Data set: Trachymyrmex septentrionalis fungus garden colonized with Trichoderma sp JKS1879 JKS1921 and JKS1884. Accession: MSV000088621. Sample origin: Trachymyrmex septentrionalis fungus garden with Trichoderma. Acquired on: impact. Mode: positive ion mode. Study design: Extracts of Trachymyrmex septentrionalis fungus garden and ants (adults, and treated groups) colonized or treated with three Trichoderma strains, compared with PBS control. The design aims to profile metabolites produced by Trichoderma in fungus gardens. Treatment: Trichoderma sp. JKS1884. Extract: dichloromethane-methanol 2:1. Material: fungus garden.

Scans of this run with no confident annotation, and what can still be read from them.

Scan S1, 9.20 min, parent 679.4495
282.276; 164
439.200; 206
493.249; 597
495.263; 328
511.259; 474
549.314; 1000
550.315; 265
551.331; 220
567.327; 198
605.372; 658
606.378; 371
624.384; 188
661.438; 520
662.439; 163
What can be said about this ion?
No annotation.

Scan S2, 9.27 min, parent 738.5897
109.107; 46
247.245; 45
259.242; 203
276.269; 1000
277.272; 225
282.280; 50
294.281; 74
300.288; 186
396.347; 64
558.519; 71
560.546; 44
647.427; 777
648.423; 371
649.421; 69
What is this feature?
Ion formula C43H80NO8+; adduct and structure open.

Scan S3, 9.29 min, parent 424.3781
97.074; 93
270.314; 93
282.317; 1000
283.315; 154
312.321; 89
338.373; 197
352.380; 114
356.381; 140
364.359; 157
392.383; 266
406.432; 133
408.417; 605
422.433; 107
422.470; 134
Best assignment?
Ion formula probably C26H50NO3+.

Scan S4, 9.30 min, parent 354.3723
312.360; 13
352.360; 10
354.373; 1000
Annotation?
Ion formula C23H48NO+; adduct and structure open. A better scan would help confirm this.

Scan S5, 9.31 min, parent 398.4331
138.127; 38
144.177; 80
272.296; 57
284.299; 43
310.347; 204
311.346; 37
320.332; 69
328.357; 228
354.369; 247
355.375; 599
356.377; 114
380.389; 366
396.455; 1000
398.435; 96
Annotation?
Ion formula probably C26H56NO+. A better scan would help confirm this. Some main peaks are unassigned, so the spectrum may be mixed.

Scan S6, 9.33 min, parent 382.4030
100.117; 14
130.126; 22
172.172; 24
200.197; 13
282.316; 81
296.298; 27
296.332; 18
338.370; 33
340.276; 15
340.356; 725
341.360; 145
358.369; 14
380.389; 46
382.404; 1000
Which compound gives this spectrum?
Ion formula C25H52NO+; adduct and structure open. A better scan would help confirm this.

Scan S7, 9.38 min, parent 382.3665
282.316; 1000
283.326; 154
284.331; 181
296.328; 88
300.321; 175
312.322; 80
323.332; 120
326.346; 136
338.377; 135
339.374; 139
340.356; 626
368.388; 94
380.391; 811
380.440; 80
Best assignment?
Ion formula C24H48NO2+; adduct and structure open. A better scan would help confirm this.

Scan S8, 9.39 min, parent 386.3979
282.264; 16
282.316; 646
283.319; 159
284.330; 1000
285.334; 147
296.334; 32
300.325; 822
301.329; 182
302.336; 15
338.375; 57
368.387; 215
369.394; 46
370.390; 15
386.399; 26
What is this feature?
Ion formula probably C24H52NO2+. Another ion of the same compound would help confirm this.

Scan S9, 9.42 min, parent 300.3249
128.147; 38
140.150; 46
142.163; 69
200.137; 38
204.188; 52
208.091; 37
212.243; 106
235.099; 50
254.284; 1000 = C17H36N+ (loss of C2H6O)
255.287; 249
268.302; 37
298.346; 399
Annotation?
Ion formula C19H42NO+; adduct and structure open. A better scan would help confirm this. (p = 0.97)

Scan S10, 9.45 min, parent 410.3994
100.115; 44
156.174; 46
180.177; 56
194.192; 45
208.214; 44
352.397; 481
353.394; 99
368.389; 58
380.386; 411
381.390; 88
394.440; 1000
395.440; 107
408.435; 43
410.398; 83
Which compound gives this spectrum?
Ion formula probably C26H52NO2+.

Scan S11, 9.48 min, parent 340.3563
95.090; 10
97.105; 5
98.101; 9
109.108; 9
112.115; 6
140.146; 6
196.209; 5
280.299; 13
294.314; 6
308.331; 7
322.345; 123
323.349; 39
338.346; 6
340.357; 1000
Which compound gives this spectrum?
Ion formula probably C22H46NO+. A better scan would help confirm this.

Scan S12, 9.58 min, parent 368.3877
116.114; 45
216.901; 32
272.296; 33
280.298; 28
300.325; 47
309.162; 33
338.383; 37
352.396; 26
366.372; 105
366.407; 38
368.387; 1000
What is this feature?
Ion formula probably C24H50NO+.

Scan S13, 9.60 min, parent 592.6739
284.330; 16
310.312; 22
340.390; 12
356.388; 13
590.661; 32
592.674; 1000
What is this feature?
Ion formula probably C41H86N+. A better scan would help confirm this.

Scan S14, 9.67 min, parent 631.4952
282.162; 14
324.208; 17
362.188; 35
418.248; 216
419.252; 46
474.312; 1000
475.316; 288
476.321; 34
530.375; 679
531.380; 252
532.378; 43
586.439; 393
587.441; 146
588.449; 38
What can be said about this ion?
Ion formula probably C37H68NaO6+. A better scan would help confirm this. Some main peaks are unassigned, so the spectrum may be mixed.

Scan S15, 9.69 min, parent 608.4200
116.076; 107
128.074; 141
130.089; 148
152.110; 43
156.068; 196
227.142; 49
241.154; 112
287.160; 440
288.163; 40
296.331; 72 = C20H42N+
352.397; 73 = C24H50N+
452.405; 68
606.654; 426
608.419; 1000 = precursor
Best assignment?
Ion C36H60NNaO3P+, likely [M+Na]+ of C36H60NO3P; structure open. Likely class: Benzene and substituted derivatives. Another ion of the same compound would help confirm this. (p = 0.75)

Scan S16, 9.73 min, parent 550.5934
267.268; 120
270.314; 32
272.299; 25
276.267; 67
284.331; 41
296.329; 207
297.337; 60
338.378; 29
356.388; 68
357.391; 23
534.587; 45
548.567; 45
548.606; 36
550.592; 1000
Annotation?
Ion formula probably C37H76NO+. A better scan would help confirm this.

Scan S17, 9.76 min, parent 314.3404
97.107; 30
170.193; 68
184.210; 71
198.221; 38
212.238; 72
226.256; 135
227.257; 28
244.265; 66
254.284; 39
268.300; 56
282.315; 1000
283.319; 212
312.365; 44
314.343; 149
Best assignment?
Neutral losses: CH4O to 282.315. Ranked ion formulas (unconfirmed): C20H44NO+, score 0.53. If right, neutral C20H43NO, [M+H]+. If C20H44NO+: assigned ions: 282.315 C19H40N+, 268.300 C18H38N+, 244.265 C15H34NO+, 226.256 C15H32N+, 212.238 C14H30N+.

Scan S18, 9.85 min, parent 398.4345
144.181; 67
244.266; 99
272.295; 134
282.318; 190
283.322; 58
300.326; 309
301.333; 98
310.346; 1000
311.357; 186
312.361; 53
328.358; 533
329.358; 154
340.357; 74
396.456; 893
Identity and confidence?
Ion formula probably C26H56NO+. A better scan would help confirm this.

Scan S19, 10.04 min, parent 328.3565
97.070; 23
132.144; 55
165.116; 39
174.185; 102
184.206; 30
198.229; 42
199.225; 28
216.236; 47
226.976; 24
282.315; 1000 = C19H40N+ (loss of C2H6O)
283.319; 204
326.338; 23
326.380; 84
328.353; 66
Identity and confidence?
Ion formula probably C21H46NO+. The call may need more than this one scan. (p = 0.63)

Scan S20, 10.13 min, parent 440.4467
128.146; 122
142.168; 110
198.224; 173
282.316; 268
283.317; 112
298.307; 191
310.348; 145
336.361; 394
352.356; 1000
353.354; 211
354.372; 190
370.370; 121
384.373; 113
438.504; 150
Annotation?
Ion formula probably C28H58NO2+. A better scan would help confirm this.

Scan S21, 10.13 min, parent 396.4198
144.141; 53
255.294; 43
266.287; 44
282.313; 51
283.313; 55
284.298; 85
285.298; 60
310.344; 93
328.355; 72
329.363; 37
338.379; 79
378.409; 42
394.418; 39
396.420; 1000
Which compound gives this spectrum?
Ion formula probably C26H54NO+.

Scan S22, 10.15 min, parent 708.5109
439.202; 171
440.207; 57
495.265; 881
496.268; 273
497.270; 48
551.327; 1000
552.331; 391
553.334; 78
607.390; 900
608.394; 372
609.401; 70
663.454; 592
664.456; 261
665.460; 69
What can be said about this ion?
Ranked ion formulas (unconfirmed): C37H75NO9P+, score 0.09.

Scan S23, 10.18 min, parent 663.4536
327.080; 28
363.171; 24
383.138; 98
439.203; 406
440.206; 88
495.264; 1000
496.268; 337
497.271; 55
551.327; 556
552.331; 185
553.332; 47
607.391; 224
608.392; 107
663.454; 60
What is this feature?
Ion formula probably C42H64O4P+. Another ion of the same compound would help confirm this.

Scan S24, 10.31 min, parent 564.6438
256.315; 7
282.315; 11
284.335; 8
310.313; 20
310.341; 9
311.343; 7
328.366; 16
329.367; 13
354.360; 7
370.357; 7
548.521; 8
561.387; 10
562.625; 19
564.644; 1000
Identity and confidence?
Ion formula probably C39H82N+.

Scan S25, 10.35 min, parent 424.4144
282.320; 44
284.331; 53 = C19H42N+
324.370; 28
338.379; 1000 = C23H48N+ (loss of C4H6O2)
339.383; 160
354.370; 32
364.389; 53
368.384; 45
369.388; 30
380.392; 28
382.405; 203 = C25H52NO+ (loss of C2H2O)
383.402; 26
406.405; 33
422.473; 92
What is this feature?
Ion formula probably C27H54NO2+. A better scan would help confirm this. (p = 0.77)

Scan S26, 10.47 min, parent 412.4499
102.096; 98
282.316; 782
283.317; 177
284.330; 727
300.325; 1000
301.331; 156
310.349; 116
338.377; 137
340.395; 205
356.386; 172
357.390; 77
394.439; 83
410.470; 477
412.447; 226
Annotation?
Ion formula probably C27H58NO+. A better scan would help confirm this.

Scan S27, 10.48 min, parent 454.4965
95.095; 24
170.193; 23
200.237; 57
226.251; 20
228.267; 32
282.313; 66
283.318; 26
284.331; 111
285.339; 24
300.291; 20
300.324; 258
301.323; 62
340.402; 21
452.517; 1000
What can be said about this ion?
Ion formula probably C30H64NO+. A better scan would help confirm this. Some main peaks are unassigned, so the spectrum may be mixed.

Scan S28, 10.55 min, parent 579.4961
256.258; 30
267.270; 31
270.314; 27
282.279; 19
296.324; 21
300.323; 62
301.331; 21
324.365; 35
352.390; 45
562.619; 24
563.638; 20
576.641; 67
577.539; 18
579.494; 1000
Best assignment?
Ion formula C34H68NaO5+; adduct and structure open. Another ion of the same compound would help confirm this.

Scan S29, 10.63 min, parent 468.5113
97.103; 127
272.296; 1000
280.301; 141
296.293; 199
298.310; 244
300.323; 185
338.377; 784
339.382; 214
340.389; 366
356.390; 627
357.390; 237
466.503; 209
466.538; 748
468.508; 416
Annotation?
Ion formula C31H66NO+; adduct and structure open. A better scan would help confirm this.
